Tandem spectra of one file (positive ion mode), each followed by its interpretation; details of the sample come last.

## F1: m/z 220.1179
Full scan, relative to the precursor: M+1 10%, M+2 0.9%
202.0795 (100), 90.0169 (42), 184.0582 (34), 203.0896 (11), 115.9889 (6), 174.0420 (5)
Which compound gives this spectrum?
Ion formula probably C9H18NO5+. A better scan would help confirm this. Some main peaks are unassigned, so the spectrum may be mixed. Retention 15.1 min. Collision energy 35.

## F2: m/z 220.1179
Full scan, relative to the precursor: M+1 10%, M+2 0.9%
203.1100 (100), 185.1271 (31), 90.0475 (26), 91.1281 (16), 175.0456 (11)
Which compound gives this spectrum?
Composition C9H18NO5+; not identified further. A better scan would help confirm this. Some main peaks are unassigned, so the spectrum may be mixed. Retention 15.1 min. Collision energy 35.

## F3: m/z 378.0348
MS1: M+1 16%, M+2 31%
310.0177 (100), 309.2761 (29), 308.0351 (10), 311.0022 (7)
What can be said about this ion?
Reads as inorganic or metal-containing ion. A better scan would help confirm this. Retention 15.1 min. Collision energy 35.

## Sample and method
Listed for the study as a whole: Jatropha curcas, blank sample
Acquired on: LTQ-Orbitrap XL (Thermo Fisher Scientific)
This injection: tissue: fruit; organism: Jatropha curcas; isolate: KDRI2022_SE15_JC0001; dev stage: stage 1 (female flower-buds)
Title: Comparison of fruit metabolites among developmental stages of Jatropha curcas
